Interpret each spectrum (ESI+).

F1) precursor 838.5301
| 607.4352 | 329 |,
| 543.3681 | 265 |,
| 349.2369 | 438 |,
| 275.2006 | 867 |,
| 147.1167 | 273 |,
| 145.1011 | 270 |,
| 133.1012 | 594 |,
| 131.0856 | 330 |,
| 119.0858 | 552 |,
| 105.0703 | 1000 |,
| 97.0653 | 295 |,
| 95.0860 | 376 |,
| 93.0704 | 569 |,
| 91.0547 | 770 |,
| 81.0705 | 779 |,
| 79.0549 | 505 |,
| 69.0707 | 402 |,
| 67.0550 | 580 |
Ion formula probably C45H76NO13+. Estimated probability 0.51. CE 27.5.

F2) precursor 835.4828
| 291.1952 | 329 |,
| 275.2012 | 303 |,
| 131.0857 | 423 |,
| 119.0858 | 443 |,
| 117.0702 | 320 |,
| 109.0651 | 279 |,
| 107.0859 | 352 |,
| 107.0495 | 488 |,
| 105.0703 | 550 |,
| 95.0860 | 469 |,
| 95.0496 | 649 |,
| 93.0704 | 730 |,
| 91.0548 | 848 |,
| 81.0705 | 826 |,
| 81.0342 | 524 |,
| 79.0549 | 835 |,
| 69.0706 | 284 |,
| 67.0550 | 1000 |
By mass alone: 131.0857 C10H11+, 119.0858 C9H11+, 107.0495 C7H7O+, 105.0703 C8H9+, 95.0860 C7H11+, 95.0496 C6H7O+, 93.0704 C7H9+, 91.0548 C7H7+. Possible markers: 91.0548 (benzyl or tropylium). CE 27.5.

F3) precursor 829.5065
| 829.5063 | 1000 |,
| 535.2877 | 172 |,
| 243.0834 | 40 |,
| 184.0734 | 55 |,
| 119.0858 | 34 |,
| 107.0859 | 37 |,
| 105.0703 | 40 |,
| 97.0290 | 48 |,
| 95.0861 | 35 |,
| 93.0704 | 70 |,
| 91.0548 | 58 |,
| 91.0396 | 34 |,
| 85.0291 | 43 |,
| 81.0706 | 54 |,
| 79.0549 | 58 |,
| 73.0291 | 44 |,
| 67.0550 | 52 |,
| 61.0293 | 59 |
By mass alone: 119.0858 C9H11+, 107.0859 C8H11+, 105.0703 C8H9+, 97.0290 C5H5O2+, 95.0861 C7H11+, 93.0704 C7H9+. CE 27.5.

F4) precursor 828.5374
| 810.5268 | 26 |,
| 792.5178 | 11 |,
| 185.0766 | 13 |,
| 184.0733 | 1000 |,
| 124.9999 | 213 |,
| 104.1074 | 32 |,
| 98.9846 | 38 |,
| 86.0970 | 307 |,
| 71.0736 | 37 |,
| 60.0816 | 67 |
Ion formula probably C44H79NO11P+. Class: Glycerophospholipids. Estimated probability 0.87. CE 27.5.

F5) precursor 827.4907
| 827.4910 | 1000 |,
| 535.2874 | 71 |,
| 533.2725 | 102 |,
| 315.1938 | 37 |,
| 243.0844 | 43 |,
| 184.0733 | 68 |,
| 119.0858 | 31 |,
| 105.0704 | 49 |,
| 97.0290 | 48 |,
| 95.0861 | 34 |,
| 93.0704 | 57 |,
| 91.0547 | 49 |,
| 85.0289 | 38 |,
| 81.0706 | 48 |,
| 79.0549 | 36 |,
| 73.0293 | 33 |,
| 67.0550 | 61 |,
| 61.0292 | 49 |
By mass alone: 119.0858 C9H11+, 105.0704 C8H9+, 95.0861 C7H11+, 93.0704 C7H9+, 91.0547 C7H7+, 85.0289 C4H5O2+. Possible markers: 91.0547 (benzyl or tropylium). CE 27.5.

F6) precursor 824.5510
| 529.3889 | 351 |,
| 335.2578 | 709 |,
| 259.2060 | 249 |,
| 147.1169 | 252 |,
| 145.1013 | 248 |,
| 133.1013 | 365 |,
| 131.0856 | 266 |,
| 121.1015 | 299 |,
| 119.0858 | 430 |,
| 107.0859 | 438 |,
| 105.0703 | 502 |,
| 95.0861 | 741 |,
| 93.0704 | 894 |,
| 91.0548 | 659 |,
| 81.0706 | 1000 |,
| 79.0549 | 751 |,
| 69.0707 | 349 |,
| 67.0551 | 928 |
By mass alone: 133.1013 C10H13+, 131.0856 C10H11+, 121.1015 C9H13+, 119.0858 C9H11+, 107.0859 C8H11+, 105.0703 C8H9+, 95.0861 C7H11+, 93.0704 C7H9+. CE 27.5.

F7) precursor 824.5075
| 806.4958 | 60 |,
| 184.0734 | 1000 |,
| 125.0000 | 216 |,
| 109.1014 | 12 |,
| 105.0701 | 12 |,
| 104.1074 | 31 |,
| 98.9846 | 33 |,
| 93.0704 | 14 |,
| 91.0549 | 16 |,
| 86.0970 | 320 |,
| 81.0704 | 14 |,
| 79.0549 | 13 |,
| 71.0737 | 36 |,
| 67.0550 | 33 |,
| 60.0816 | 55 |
Ion formula probably C44H75NO11P+. Class: Glycerophospholipids. Estimated probability 0.75. CE 27.5.

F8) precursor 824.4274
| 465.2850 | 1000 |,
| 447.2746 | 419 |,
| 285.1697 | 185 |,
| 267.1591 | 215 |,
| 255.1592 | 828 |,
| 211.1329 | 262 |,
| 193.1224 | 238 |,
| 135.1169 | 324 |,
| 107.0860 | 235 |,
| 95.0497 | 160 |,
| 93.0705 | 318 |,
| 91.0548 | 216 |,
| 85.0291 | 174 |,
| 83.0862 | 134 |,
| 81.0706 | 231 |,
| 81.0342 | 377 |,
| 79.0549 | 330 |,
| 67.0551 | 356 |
C38H66NO18+; most likely C38H62O18 as [M+NH4]+. No structure assigned. Estimated probability 0.86. CE 27.5.

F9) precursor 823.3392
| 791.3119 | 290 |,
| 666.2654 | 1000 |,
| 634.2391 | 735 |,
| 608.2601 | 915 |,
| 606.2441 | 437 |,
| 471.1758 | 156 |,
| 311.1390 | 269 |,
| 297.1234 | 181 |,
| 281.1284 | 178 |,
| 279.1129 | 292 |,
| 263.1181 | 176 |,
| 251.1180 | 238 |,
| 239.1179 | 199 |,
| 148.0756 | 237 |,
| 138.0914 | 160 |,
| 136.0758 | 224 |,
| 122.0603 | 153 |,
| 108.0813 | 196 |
By mass alone: 148.0756 C9H10NO+, 138.0914 C8H12NO+, 136.0758 C8H10NO+, 122.0603 C7H8NO+, 108.0813 C7H10N+. Possible markers: 136.0758 (tyrosine immonium). CE 27.5.

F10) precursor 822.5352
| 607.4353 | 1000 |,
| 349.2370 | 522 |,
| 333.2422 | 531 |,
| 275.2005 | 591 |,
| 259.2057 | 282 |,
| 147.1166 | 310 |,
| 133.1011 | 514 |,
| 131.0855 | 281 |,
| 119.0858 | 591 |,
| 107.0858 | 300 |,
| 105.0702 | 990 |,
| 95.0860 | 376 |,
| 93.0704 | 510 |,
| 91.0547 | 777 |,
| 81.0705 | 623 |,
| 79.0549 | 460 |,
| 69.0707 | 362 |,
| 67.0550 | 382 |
By mass alone: 147.1166 C11H15+, 133.1011 C10H13+, 119.0858 C9H11+, 107.0858 C8H11+, 105.0702 C8H9+, 95.0860 C7H11+, 93.0704 C7H9+, 91.0547 C7H7+. Possible markers: 91.0547 (benzyl or tropylium). CE 27.5.

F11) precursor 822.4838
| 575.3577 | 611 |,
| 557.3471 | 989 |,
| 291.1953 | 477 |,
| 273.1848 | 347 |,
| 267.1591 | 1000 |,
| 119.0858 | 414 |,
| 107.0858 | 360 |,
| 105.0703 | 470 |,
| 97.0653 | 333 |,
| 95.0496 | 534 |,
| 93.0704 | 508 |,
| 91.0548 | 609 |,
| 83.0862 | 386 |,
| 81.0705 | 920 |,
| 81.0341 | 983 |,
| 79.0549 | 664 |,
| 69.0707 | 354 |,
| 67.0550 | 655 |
By mass alone: 119.0858 C9H11+, 107.0858 C8H11+, 105.0703 C8H9+, 97.0653 C6H9O+, 95.0496 C6H7O+, 93.0704 C7H9+, 91.0548 C7H7+. Possible markers: 91.0548 (benzyl or tropylium). CE 27.5.

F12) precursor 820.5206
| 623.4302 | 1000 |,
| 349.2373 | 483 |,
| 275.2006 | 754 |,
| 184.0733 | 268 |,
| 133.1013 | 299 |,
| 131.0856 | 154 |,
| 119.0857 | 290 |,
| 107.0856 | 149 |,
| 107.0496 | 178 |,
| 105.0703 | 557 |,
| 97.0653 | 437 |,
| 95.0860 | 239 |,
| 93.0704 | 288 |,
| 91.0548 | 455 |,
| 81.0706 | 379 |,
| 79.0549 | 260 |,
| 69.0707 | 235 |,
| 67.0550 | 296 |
C45H74NO12+; most likely C45H70O12 as [M+NH4]+. No structure assigned. Estimated probability 0.88. CE 27.5.
Possible structures for C45H70O12 [M+NH4]+ (probability): 49% arabidopside B, CCC=CCC1C(=O)C=CC1CCCCCCCC(=O)OCC(COC1OC(CO)C(O)C(O)C1O)OC(=O)CCCCCCCC1C=CC(=O)C1CC=CCC | 51% none of these

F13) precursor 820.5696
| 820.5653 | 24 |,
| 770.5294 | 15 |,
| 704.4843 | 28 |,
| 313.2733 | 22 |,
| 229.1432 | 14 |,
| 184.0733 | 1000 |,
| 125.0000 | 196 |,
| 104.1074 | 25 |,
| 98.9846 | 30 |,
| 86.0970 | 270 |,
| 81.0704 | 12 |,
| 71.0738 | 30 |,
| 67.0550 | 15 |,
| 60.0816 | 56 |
Ion formula probably C43H83NO11P+. Class: Glycerophospholipids. Estimated probability 0.63. CE 27.5.

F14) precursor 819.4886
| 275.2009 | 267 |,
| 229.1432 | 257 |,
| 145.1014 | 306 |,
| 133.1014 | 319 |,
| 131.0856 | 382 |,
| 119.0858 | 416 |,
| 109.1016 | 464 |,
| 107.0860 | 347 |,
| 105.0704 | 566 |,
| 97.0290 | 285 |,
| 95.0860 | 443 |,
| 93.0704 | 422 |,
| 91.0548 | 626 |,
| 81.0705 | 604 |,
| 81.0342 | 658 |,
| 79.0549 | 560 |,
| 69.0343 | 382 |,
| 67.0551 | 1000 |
By mass alone: 133.1014 C10H13+, 131.0856 C10H11+, 119.0858 C9H11+, 109.1016 C8H13+, 107.0860 C8H11+, 105.0704 C8H9+, 95.0860 C7H11+, 93.0704 C7H9+. CE 27.5.

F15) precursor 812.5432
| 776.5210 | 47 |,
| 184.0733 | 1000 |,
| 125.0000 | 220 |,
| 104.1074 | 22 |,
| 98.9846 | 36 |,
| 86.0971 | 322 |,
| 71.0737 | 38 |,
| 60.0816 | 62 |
C44H79NO10P+; most likely C44H78NO10P as [M+H]+. No structure assigned. Class: Glycerophospholipids. Estimated probability 0.72. CE 27.5.

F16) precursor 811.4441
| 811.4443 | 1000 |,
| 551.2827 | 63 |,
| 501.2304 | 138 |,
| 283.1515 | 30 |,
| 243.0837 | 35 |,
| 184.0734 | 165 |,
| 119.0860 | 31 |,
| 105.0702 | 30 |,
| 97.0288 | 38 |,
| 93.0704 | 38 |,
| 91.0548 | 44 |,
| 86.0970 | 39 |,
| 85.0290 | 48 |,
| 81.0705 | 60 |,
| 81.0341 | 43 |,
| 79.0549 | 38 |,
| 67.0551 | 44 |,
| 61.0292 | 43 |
By mass alone: 119.0860 C9H11+, 105.0702 C8H9+, 97.0288 C5H5O2+, 93.0704 C7H9+, 91.0548 C7H7+, 86.0970 C5H12N+. Possible markers: 91.0548 (benzyl or tropylium). CE 27.5.

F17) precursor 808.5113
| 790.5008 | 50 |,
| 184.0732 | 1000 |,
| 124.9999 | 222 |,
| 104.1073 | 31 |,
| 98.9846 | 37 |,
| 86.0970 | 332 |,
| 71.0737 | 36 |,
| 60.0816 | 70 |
Ion formula probably C44H75NO10P+. Class: Glycerophospholipids. Estimated probability 0.66. CE 27.5.

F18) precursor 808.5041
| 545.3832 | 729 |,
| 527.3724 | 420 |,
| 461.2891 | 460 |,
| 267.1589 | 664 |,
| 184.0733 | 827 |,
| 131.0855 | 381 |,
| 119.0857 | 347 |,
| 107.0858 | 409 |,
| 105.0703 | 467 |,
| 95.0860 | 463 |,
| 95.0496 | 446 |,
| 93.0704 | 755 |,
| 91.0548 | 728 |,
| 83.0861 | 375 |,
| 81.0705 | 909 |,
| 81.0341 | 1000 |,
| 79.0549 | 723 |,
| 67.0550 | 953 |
By mass alone: 131.0855 C10H11+, 119.0857 C9H11+, 107.0858 C8H11+, 105.0703 C8H9+, 95.0860 C7H11+, 95.0496 C6H7O+, 93.0704 C7H9+, 91.0548 C7H7+. Possible markers: 91.0548 (benzyl or tropylium). CE 27.5.

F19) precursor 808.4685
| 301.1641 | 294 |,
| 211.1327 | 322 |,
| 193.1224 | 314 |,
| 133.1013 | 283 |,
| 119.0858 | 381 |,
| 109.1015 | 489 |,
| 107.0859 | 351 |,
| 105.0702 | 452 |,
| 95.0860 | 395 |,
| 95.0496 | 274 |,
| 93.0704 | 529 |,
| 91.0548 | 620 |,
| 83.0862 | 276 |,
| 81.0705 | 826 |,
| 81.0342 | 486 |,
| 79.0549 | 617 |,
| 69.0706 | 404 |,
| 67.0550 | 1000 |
Ion formula probably C39H70NO16+. Estimated probability 0.56. CE 27.5.

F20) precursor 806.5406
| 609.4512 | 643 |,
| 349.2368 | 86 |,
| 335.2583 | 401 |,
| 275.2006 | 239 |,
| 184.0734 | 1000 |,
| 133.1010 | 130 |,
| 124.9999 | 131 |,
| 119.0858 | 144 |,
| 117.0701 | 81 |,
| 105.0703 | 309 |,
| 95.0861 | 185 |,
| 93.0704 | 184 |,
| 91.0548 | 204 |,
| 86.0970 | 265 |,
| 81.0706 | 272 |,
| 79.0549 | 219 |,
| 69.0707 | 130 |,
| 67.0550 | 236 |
By mass alone: 133.1010 C10H13+, 119.0858 C9H11+, 117.0701 C9H9+, 105.0703 C8H9+, 93.0704 C7H9+. CE 27.5.

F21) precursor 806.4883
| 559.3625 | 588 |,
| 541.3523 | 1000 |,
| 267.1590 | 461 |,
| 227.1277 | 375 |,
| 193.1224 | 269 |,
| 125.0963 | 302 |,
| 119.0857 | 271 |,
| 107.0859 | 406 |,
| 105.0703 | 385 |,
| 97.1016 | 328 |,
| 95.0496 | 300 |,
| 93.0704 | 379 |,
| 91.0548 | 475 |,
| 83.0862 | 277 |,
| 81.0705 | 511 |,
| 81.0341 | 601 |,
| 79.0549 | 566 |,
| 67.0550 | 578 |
By mass alone: 125.0963 C8H13O+, 119.0857 C9H11+, 107.0859 C8H11+, 105.0703 C8H9+, 97.1016 C7H13+, 95.0496 C6H7O+, 93.0704 C7H9+, 91.0548 C7H7+. Possible markers: 91.0548 (benzyl or tropylium). CE 27.5.

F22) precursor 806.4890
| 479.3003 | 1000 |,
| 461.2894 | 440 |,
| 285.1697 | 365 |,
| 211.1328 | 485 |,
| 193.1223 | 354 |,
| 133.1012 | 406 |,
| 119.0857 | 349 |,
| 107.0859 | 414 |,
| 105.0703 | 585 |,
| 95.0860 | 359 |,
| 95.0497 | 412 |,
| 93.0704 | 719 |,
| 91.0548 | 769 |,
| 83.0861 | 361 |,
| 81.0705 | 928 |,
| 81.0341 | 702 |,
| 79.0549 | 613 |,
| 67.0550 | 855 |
By mass alone: 133.1012 C10H13+, 107.0859 C8H11+, 105.0703 C8H9+, 95.0860 C7H11+, 95.0497 C6H7O+, 93.0704 C7H9+, 91.0548 C7H7+, 83.0861 C6H11+. Possible markers: 91.0548 (benzyl or tropylium). CE 27.5.

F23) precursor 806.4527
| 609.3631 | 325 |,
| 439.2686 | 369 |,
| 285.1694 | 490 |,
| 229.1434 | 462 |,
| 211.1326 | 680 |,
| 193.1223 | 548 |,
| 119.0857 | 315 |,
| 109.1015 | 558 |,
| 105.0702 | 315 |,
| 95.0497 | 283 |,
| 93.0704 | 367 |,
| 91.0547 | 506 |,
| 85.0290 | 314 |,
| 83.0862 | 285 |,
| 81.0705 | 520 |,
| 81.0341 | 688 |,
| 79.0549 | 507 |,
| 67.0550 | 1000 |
Ion formula probably C39H68NO16+. Estimated probability 0.77. CE 27.5.

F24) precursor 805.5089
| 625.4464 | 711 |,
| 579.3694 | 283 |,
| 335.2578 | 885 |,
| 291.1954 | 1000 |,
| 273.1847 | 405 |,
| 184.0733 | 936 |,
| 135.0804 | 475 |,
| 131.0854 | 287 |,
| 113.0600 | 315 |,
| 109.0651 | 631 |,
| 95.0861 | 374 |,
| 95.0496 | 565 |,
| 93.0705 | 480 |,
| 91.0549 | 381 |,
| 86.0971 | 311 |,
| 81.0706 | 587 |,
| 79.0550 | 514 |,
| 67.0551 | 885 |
Mass differences fit C6H12O6 to 625.4464. By mass alone: 135.0804 C9H11O+, 131.0854 C10H11+, 113.0600 C6H9O2+, 109.0651 C7H9O+, 95.0861 C7H11+, 95.0496 C6H7O+. CE 27.5.

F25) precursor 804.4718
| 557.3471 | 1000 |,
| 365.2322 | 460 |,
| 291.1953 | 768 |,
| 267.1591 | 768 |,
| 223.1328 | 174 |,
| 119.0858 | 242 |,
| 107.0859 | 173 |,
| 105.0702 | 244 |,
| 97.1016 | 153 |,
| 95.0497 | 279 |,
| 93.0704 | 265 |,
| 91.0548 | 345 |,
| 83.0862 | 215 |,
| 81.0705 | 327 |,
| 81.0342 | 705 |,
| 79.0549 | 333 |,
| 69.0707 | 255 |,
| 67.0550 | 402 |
By mass alone: 119.0858 C9H11+, 107.0859 C8H11+, 105.0702 C8H9+, 97.1016 C7H13+, 95.0497 C6H7O+, 93.0704 C7H9+, 91.0548 C7H7+. Possible markers: 91.0548 (benzyl or tropylium). CE 27.5.

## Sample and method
Organism listed for the study: Carya illinoinensis
MS platform: Q Exactive
Dataset: Reference metabolome of Carya illinoinensis, several tissues, redundant spectra removed
